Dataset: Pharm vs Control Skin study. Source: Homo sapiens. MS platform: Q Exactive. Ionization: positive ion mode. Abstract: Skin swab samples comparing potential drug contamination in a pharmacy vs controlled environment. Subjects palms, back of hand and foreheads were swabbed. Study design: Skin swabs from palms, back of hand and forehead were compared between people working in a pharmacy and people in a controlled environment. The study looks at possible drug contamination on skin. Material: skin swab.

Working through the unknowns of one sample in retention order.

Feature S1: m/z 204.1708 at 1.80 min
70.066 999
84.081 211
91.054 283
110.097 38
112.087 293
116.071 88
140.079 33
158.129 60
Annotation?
Ion formula probably C9H22N3O2+. Confidence 0.66.
Peak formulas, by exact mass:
70.066 = C4H8N+
84.081 = C5H10N+
91.054 = C7H7+
112.087 = C5H10N3+ (loss of C4H12O2)
116.071 = C5H10NO2+ (loss of C4H12N2)
158.129 = C7H16N3O+ (loss of C2H6O)

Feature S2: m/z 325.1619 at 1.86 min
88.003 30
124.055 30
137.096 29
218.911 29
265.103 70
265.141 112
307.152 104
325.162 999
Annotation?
Ion formula probably C15H26NaO6+. This scan alone may not settle the call. Confidence 0.82.
Peak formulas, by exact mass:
137.096 = C9H13O+
265.141 = C13H22NaO4+ (loss of C2H4O2)
307.152 = C15H24NaO5+ (loss of H2O)
325.162 = C15H26NaO6+ precursor

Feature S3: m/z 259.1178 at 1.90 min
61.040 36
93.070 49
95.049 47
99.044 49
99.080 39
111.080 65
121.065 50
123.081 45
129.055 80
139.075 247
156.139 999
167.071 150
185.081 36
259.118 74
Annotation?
Ion formula probably C12H19O6+. This scan alone may not settle the call. Much of the strong signal is not assigned to this ion.

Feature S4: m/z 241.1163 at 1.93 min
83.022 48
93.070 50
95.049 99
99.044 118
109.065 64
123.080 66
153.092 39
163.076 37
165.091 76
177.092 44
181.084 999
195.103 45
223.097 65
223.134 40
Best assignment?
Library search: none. No formula scored well. Small ions: 99.044 C5H7O2+.

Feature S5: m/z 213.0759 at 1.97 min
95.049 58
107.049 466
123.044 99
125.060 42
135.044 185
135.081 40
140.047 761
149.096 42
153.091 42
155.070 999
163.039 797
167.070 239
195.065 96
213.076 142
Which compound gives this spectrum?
[M+H]+ of C10H12O5, probably Danielone, COc1cc(C(=O)CO)cc(OC)c1O. Likely class: Organooxygen compounds. Confidence 0.75.
Peak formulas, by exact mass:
95.049 = C6H7O+
107.049 = C7H7O+
123.044 = C7H7O2+ (loss of C3H6O3)
125.060 = C7H9O2+ (loss of C3H4O3)
135.044 = C8H7O2+ methylenedioxybenzyl or methoxybenzoyl
135.081 = C9H11O+ (loss of CH2O4)
140.047 = C7H8O3+•
155.070 = C8H11O3+ (piece *c1cc(OC)c(O)c(OC)c1)
163.039 = C9H7O3+ (loss of CH6O2)
167.070 = C9H11O3+ (loss of CH2O2)
195.065 = C10H11O4+ (loss of H2O)
213.076 = C10H13O5+ precursor
Ranked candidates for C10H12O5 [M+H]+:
Danielone, COc1cc(C(=O)CO)cc(OC)c1O (0.75)
something else (0.25)

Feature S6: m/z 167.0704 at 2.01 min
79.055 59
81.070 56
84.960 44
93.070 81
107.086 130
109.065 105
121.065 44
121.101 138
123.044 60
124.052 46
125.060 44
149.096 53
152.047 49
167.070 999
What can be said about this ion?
Likely formula C9H10O3 ([M+H]+, ion C9H11O3+). Confidence 0.84.
Peak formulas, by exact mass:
79.055 = C6H7+ (loss of C3H4O3)
81.070 = C6H9+ (loss of C3H2O3)
93.070 = C7H9+ (loss of C2H2O3)
109.065 = C7H9O+ (loss of C2H2O2)
121.065 = C8H9O+ (loss of CH2O2)
123.044 = C7H7O2+ (loss of C2H4O)
124.052 = C7H8O2+•
125.060 = C7H9O2+ (loss of C2H2O)
152.047 = C8H8O3+•
167.070 = C9H11O3+ precursor

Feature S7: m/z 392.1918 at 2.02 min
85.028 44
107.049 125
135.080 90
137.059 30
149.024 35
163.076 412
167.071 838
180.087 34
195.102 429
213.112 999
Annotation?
Tentatively Dihydrosyringin, COc1cc(CCCO)cc(OC)c1OC1OC(CO)C(O)C(O)C1O or a related isomer (C17H26O9, [M+NH4]+). Likely class: Organooxygen compounds. Confidence 0.61.
Peak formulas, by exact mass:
85.028 = C4H5O2+
107.049 = C7H7O+
135.080 = C9H11O+
163.076 = C10H11O2+
167.071 = C9H11O3+
195.102 = C11H15O3+
213.112 = C11H17O4+
Ranked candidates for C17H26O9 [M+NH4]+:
Dihydrosyringin, COc1cc(CCCO)cc(OC)c1OC1OC(CO)C(O)C(O)C1O (0.61)
something else (0.39)

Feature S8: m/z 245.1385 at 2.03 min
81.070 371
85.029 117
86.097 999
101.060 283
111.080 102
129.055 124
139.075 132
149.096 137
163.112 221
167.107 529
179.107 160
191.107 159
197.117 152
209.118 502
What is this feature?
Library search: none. No formula scored well. Mass differences fit 2 H2O to 209.118, 3 H2O to 191.107. Small ions: 129.055 C6H9O3+, 111.080 C7H11O+, 101.060 C5H9O2+, 86.097 C5H12N+, 85.029 C4H5O2+, 81.070 C6H9+. Often a marker: 86.097 (leucine or isoleucine immonium); isomers are possible.

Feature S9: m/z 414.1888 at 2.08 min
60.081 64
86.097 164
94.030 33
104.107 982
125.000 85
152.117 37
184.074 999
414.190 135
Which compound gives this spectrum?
Tentatively the lipid LPC 8:1;O2 (C16H32NO9P, [M+H]+). Confidence 0.68.
Peak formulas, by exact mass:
60.081 = C3H10N+
86.097 = C5H12N+
104.107 = C5H14NO+
125.000 = C2H6O4P+
184.074 = C5H15NO4P+
414.190 = C16H33NO9P+ precursor

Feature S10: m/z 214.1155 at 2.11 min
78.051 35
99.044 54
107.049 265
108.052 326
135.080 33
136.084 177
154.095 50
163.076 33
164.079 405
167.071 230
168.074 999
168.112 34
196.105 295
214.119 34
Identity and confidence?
Ion formula C11H17O4+; adduct and structure open. What was isolated is the M+1 isotope of that ion.

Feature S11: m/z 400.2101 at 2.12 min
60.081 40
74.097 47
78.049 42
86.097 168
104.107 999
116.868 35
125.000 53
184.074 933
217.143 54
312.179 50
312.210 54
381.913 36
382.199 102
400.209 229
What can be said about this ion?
Tentatively the lipid LPC 8:0;O (C16H34NO8P, [M+H]+). Confidence 0.62.
Peak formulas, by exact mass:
60.081 = C3H10N+
74.097 = C4H12N+
86.097 = C5H12N+
104.107 = C5H14NO+
125.000 = C2H6O4P+
184.074 = C5H15NO4P+
382.199 = C16H33NO7P+ (loss of H2O)
400.209 = C16H35NO8P+ precursor

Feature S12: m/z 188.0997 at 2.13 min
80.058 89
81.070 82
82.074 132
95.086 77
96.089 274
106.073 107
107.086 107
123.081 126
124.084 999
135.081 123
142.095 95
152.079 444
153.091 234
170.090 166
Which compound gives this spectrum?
Ion formula C9H15O4+; adduct and structure open. What was isolated is the M+1 isotope of that ion.

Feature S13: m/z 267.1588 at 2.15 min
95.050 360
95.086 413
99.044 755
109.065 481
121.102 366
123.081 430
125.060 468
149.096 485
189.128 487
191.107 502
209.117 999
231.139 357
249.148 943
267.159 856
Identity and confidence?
Likely formula C15H22O4 ([M+H]+, ion C15H23O4+). Confidence 0.78.
Peak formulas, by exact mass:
95.050 = C6H7O+
95.086 = C7H11+
99.044 = C5H7O2+
109.065 = C7H9O+
121.102 = C9H13+
123.081 = C8H11O+
125.060 = C7H9O2+
149.096 = C10H13O+
189.128 = C13H17O+ (loss of C2H6O3)
191.107 = C12H15O2+ (loss of C3H8O2)
209.117 = C12H17O3+ (loss of C3H6O)
231.139 = C15H19O2+ (loss of 2 H2O)
267.159 = C15H23O4+ precursor

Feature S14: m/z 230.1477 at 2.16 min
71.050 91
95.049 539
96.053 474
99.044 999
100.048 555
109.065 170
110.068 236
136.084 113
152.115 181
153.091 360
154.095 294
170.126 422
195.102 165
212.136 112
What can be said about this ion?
Ion formula C12H21O4+; adduct and structure open. What was isolated is the M+1 isotope of that ion.

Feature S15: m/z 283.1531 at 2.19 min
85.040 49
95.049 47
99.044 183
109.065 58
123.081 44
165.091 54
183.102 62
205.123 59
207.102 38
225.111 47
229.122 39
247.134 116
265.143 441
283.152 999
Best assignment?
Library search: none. No formula scored well. Mass differences fit H2O to 265.143. Small ions: 165.091 C10H13O2+, 123.081 C8H11O+, 109.065 C7H9O+, 99.044 C5H7O2+, 95.049 C6H7O+, 85.040 C3H5N2O+.

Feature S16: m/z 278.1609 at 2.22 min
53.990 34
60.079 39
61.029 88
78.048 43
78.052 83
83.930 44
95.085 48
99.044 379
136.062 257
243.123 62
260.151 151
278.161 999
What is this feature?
Ion formula probably C12H24NO6+. This scan alone may not settle the call.

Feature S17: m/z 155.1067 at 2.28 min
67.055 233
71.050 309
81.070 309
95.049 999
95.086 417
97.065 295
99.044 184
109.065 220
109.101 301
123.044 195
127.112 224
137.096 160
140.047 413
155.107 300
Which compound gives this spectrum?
Likely formula C9H14O2 ([M+H]+, ion C9H15O2+). Confidence 0.83.
Peak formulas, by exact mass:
67.055 = C5H7+ (loss of C4H8O2)
71.050 = C4H7O+ (loss of C5H8O)
81.070 = C6H9+ (loss of C3H6O2)
95.049 = C6H7O+ (loss of C3H8O)
95.086 = C7H11+ (loss of C2H4O2)
97.065 = C6H9O+ (loss of C3H6O)
99.044 = C5H7O2+ (loss of C4H8)
109.065 = C7H9O+ (loss of C2H6O)
109.101 = C8H13+ (loss of CH2O2)
127.112 = C8H15O+ (loss of CO)
137.096 = C9H13O+ (loss of H2O)
155.107 = C9H15O2+ precursor

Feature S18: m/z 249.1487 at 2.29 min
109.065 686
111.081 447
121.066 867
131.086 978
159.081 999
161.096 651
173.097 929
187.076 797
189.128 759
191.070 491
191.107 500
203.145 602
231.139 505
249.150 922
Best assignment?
Likely formula C15H20O3 ([M+H]+, ion C15H21O3+). Confidence 0.83.
Peak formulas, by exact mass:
109.065 = C7H9O+
111.081 = C7H11O+
121.066 = C8H9O+
131.086 = C10H11+
159.081 = C11H11O+ (loss of C4H10O2)
161.096 = C11H13O+ (loss of C4H8O2)
173.097 = C12H13O+ (loss of C3H8O2)
187.076 = C12H11O2+ (loss of C3H10O)
189.128 = C13H17O+ (loss of C2H4O2)
191.070 = C11H11O3+ (loss of C4H10)
191.107 = C12H15O2+ (loss of C3H6O)
231.139 = C15H19O2+ (loss of H2O)
249.150 = C15H21O3+ precursor

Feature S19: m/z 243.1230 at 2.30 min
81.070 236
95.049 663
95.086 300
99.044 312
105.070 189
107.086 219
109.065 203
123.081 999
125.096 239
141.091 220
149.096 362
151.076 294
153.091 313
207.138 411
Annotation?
Likely formula C12H18O5 ([M+H]+, ion C12H19O5+). Confidence 0.87.
Peak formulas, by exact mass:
81.070 = C6H9+
95.049 = C6H7O+
95.086 = C7H11+
99.044 = C5H7O2+
105.070 = C8H9+
107.086 = C8H11+
109.065 = C7H9O+
123.081 = C8H11O+
125.096 = C8H13O+
141.091 = C8H13O2+
149.096 = C10H13O+ (loss of C2H6O4)
151.076 = C9H11O2+ (loss of C3H8O3)
153.091 = C9H13O2+ (loss of C3H6O3)

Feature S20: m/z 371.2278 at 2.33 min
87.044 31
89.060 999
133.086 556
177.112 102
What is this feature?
[M+H]+ of C16H34O9, probably Octaethylene glycol, OCCOCCOCCOCCOCCOCCOCCOCCO. Likely class: Organooxygen compounds. Confidence 0.73.
Peak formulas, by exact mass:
89.060 = C4H9O2+ (piece *CCOCCO)
133.086 = C6H13O3+ (piece *CCOCCOCCO)
177.112 = C8H17O4+ (piece *CCOCCOCCOCCO)
Ranked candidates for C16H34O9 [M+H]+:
Octaethylene glycol, OCCOCCOCCOCCOCCOCCOCCOCCO (0.73)
something else (0.27)

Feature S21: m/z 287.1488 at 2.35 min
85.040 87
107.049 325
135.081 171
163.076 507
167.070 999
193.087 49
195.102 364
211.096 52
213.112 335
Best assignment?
[M+H]+ of C14H22O6; best candidate, uncertain: COc1cc(CCCO)cc(OC)c1OC(CO)CO. Likely class: Benzene and substituted derivatives. Confidence 0.68.
Peak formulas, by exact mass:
107.049 = C7H7O+
135.081 = C9H11O+
167.070 = C9H11O3+
193.087 = C11H13O3+ (loss of C3H10O3)
195.102 = C11H15O3+ (loss of C3H8O3)
211.096 = C11H15O4+ (loss of C3H8O2)
213.112 = C11H17O4+ (loss of C3H6O2)
Ranked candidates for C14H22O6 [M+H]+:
COc1cc(CCCO)cc(OC)c1OC(CO)CO (0.68)
something else (0.32)

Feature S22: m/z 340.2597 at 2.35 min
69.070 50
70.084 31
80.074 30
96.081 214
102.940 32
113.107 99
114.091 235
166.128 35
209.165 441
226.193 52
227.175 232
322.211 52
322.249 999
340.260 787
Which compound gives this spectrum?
[M+H]+ of C18H33N3O3, probably O=C1CCCCCNC(=O)CCCCCNC(=O)CCCCCN1. Likely class: Lactams. Confidence 0.75.
Peak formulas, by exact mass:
69.070 = C5H9+
96.081 = C6H10N+
113.107 = C6H13N2+
114.091 = C6H12NO+
209.165 = C12H21N2O+
226.193 = C12H24N3O+
227.175 = C12H23N2O2+
322.249 = C18H32N3O2+ (loss of H2O)
340.260 = C18H34N3O3+ precursor
Ranked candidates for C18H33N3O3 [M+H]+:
O=C1CCCCCNC(=O)CCCCCNC(=O)CCCCCN1 (0.75)
something else (0.25)

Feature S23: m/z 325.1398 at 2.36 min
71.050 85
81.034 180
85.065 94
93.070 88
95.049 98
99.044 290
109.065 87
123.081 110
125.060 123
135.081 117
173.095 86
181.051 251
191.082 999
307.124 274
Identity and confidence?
Likely formula C15H20N2O6 ([M+H]+, ion C15H21N2O6+). Confidence 0.82.
Peak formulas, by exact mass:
71.050 = C4H7O+
81.034 = C5H5O+
85.065 = C5H9O+
93.070 = C7H9+
95.049 = C6H7O+
99.044 = C5H7O2+
109.065 = C7H9O+
123.081 = C8H11O+
125.060 = C7H9O2+
135.081 = C9H11O+
173.095 = C12H13O+
181.051 = C9H9O4+
191.082 = C10H11N2O2+
Ranked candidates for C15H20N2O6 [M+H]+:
Quinoxalinedione + 2Methyl +, Cc1cc2[nH]c(=O)c(=O)n(CC(O)C(O)C(O)CO)c2cc1C (0.43)
Cc1cc2[nH]c(=O)c(=O)n(C(O)C(O)C(O)CCO)c2cc1C (in silico) (0.05)
something else (0.52)

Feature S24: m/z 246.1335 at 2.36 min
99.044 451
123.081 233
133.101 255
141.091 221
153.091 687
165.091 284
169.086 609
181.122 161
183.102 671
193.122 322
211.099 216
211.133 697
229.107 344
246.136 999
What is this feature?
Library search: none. No formula scored well. Mass differences fit NH3 to 229.107. Small ions: 169.086 C9H13O3+, 153.091 C9H13O2+, 141.091 C8H13O2+, 123.081 C8H11O+, 99.044 C5H7O2+.

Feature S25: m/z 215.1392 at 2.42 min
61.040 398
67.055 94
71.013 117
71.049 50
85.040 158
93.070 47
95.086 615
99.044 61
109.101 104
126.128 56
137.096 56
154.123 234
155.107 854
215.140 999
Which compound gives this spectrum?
[M+H]+ of C10H18N2O3; best candidate, uncertain: Dethiobiotin, CC1NC(=O)NC1CCCCCC(=O)O. Confidence 0.59.
Peak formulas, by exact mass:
67.055 = C5H7+
71.013 = C3H3O2+
71.049 = C4H7O+
85.040 = C3H5N2O+
93.070 = C7H9+
95.086 = C7H11+
99.044 = C5H7O2+
109.101 = C8H13+
126.128 = C8H16N+ (loss of C2H3NO3)
137.096 = C9H13O+ (loss of CH6N2O2)
154.123 = C9H16NO+ (loss of CH3NO2)
155.107 = C9H15O2+ (loss of CH4N2O)
215.140 = C10H19N2O3+ precursor
Ranked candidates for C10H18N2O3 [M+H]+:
Dethiobiotin, CC1NC(=O)NC1CCCCCC(=O)O (0.59)
something else (0.41)

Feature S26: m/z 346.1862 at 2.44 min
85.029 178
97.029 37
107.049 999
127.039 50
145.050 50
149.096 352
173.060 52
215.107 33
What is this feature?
[M+NH4]+ of C16H24O7; probably Rhododendrin, CC(CCc1ccc(O)cc1)OC1OC(CO)C(O)C(O)C1O or a near isomer. Likely class: Fatty Acyls. Confidence 0.70.
Peak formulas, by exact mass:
85.029 = C4H5O2+
107.049 = C7H7O+
127.039 = C6H7O3+
145.050 = C6H9O4+
149.096 = C10H13O+
173.060 = C11H9O2+
Ranked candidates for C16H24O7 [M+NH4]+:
Rhododendrin, CC(CCc1ccc(O)cc1)OC1OC(CO)C(O)C(O)C1O (0.70)
CC(O)CCc1ccc(OC2OC(CO)C(O)C(O)C2O)cc1 (0.06)
something else (0.24)

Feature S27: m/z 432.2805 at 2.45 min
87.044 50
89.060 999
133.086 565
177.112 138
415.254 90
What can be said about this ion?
[M+NH4]+ of C18H38O10, probably Nonaethylene glycol, OCCOCCOCCOCCOCCOCCOCCOCCOCCO. Likely class: Organooxygen compounds. Confidence 0.88.
Peak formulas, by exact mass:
87.044 = C4H7O2+
89.060 = C4H9O2+ (piece *CCOCCO)
133.086 = C6H13O3+ (piece *CCOCCOCCO)
177.112 = C8H17O4+ (piece *CCOCCOCCOCCO)
415.254 = C18H39O10+ (loss of NH3)
Ranked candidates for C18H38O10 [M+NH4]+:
Nonaethylene glycol, OCCOCCOCCOCCOCCOCCOCCOCCOCCO (0.88)
something else (0.12)

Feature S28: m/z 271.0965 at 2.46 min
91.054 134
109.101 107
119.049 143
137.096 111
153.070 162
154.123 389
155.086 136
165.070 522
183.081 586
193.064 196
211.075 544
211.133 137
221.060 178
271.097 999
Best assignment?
Tentatively COc1cc(C=Cc2ccc(O)c(C=O)c2)ccc1O or a related isomer (C16H14O4, [M+H]+). Likely class: Stilbenes. Confidence 0.50.
Peak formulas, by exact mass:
91.054 = C7H7+
119.049 = C8H7O+
153.070 = C12H9+
155.086 = C12H11+
165.070 = C13H9+
183.081 = C13H11O+ (loss of C3H4O3)
193.064 = C14H9O+ (loss of C2H6O3)
211.075 = C14H11O2+ (loss of C2H4O2)
221.060 = C15H9O2+ (loss of CH6O2)
271.097 = C16H15O4+ precursor
Ranked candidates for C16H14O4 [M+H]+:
COc1cc(C=Cc2ccc(O)c(C=O)c2)ccc1O (0.12)
COc1cc(C=Cc2ccc(O)cc2)cc(C=O)c1O (in silico) (0.05)
something else (0.83)

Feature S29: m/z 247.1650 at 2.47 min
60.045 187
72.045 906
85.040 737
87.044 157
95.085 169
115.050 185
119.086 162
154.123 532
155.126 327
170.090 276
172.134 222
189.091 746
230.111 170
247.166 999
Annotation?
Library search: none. No formula scored well. Mass differences fit C2H5NO2 to 172.134. Small ions: 172.134 C9H18NO2+, 154.123 C9H16NO+, 115.050 C4H7N2O2+, 95.085 C7H11+, 87.044 C4H7O2+, 85.040 C3H5N2O+, 72.045 C3H6NO+, 60.045 C2H6NO+.
